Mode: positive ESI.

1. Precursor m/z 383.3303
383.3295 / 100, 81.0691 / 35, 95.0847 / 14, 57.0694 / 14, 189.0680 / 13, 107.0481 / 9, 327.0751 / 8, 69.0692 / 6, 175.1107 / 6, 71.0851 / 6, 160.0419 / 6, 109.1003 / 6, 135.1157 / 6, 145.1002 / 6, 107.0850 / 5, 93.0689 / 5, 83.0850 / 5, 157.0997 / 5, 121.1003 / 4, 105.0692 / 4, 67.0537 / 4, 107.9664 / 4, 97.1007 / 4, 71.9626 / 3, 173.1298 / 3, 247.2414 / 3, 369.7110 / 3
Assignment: Main product ions: 175.1107 C12H15O+, 107.0481 C7H7O+, 95.0847 C7H11+, 81.0691 C6H9+, 69.0692 C5H9+, 57.0694 C4H9+. Tentatively 3,5-cholestadien-7-one, CC(C)CCCC(C)C1CCC2C3C(=O)C=C4C=CCCC4(C)C3CCC12C or a related isomer (C27H42O, [M+H]+). Estimated probability 0.51. Retention 305 s.
Ranked candidates for C27H42O [M+H]+: 3,5-cholestadien-7-one, CC(C)CCCC(C)C1CCC2C3C(=O)C=C4C=CCCC4(C)C3CCC12C: 41%; CC(C)CCCC(C)C1CCC2C3=CC=C4CC(=O)CCC4(C)C3CCC21C: 20%; CC(C)CCCC(C)C1CCC2C3=CC(=O)C4CC=CCC4(C)C3CCC21C: 6%; something else: 33%

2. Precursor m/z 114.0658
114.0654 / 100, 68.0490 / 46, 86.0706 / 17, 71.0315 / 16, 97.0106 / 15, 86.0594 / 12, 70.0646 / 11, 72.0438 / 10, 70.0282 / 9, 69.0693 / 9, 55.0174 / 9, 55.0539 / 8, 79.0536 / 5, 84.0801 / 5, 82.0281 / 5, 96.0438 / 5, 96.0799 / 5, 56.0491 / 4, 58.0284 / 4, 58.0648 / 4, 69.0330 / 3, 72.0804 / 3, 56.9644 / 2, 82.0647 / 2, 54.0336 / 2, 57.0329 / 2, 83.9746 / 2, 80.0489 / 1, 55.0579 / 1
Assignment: Precursor loses CO to 86.0706. Peaks explained: 86.0706 C3H8N3+, 72.0438 C3H6NO+. C4H8N3O+; most likely C4H7N3O as [M+H]+. No structure assigned. Retention 305 s.

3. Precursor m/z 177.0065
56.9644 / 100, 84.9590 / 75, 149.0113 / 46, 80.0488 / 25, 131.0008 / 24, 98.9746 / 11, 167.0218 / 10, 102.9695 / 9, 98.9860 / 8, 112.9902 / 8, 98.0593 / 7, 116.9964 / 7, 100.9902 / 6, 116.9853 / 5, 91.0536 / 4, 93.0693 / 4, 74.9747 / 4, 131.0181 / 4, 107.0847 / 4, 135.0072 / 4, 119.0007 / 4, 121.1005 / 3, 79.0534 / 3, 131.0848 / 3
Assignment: Reads as calcium adduct ion (CaC4H9O5+). Estimated probability 0.90. Retention 305 s.

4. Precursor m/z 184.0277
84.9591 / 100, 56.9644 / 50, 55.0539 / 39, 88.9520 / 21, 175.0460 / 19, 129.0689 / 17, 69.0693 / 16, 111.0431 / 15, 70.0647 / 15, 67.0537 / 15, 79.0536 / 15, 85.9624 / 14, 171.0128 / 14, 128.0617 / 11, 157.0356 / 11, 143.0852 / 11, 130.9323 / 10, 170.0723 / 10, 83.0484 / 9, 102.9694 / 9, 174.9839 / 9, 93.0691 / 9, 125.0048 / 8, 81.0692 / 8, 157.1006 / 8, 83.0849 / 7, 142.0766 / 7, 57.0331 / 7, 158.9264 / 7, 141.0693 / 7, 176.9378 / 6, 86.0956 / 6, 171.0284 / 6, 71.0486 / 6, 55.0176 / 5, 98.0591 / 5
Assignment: Reads as inorganic or metal-containing ion. This scan alone may not settle the call. Estimated probability 0.78. Retention 304 s.

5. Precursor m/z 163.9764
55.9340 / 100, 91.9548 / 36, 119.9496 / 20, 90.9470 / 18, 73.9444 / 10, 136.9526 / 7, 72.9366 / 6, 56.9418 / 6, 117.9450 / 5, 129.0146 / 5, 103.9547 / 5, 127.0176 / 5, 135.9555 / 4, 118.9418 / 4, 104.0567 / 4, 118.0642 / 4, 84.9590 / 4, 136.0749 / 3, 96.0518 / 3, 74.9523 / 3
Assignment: Reads as inorganic or metal-containing ion. Estimated probability 0.80. Retention 304 s.

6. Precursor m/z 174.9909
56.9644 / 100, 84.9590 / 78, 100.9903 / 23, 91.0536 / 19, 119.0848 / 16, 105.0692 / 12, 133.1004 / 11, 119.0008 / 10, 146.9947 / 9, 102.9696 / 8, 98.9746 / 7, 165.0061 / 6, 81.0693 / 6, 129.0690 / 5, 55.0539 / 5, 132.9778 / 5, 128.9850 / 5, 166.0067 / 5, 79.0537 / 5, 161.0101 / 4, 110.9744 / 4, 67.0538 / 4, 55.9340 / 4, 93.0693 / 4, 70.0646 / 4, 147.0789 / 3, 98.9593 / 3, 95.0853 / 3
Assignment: Precursor loses C2H2O3 to 100.9903. No confident formula. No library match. Retention 305 s.

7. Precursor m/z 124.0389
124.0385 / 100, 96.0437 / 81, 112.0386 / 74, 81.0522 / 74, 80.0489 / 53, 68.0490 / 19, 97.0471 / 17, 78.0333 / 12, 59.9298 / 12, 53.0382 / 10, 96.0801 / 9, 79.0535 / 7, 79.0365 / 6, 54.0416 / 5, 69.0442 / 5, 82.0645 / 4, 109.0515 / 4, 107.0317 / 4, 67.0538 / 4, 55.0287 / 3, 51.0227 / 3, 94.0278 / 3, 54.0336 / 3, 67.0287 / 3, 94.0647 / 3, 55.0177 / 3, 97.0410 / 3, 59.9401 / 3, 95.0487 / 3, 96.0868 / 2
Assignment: Precursor loses CO to 96.0437, CO2 to 80.0489, CH2O2 to 78.0333. Main product ions: 96.0437 C5H6NO+, 80.0489 C5H6N+, 78.0333 C5H4N+, 68.0490 C4H6N+. C6H6NO2+; most likely C6H5NO2 as [M+H]+. No structure assigned. Estimated probability 0.80. Retention 304 s.

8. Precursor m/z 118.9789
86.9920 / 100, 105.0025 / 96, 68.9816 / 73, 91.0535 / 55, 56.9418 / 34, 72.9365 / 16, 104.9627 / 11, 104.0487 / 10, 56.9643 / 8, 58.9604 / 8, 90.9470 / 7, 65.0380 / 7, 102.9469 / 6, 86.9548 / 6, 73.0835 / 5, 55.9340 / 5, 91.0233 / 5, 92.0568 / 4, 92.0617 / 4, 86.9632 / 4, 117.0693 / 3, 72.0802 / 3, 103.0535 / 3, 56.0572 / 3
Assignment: Reads as iron adduct ion (FeC2H7O2+). This scan alone may not settle the call. Estimated probability 0.90. Retention 305 s.

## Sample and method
Organism: Homo sapiens
MS platform: Orbitrap Fusion Lumos
This injection: method: C18 HSS T3, positive mode; extract: cold ethanol protein precipitation; material: plasma (NIST SRM 1950)
Data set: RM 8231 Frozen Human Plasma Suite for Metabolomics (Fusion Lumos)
